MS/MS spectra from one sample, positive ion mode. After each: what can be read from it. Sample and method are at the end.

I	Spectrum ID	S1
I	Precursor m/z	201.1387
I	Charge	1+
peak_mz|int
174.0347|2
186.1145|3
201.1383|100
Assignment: Likely formula C13H16N2 ([M+H]+, ion C13H17N2+). A better scan would help confirm this. Observed at 11.0 min.
Assigned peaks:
- 186.1145: C12H14N2+•
- 201.1383: precursor
Chance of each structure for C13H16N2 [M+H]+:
- 15% 1,2,8-trimethyl-5,6-dihydrodipyrrolo[1,2-a:2',1'-c]pyrazine, Cc1cn2c(c1C)-c1ccc(C)n1CC2
- 5% C=C(C)c1nc(C2=CCCC=C2)c(C)[nH]1
- 80% something else

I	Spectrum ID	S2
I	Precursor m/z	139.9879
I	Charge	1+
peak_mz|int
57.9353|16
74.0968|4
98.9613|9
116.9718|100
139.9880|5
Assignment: Reads as inorganic or metal-containing ion. Observed at 11.1 min.

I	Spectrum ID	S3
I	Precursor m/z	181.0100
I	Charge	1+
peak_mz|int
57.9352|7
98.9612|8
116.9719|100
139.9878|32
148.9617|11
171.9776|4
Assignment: Reads as inorganic or metal-containing ion. Observed at 11.1 min.

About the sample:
Acquired on: Q Exactive
Study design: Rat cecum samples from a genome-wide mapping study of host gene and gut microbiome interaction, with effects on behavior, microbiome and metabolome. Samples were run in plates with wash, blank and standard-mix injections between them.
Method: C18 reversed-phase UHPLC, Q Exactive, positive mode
Run type: blank
Dataset: SEED - Rat Cecum
Keywords: SEED, CMI, rat, cecum
Accession: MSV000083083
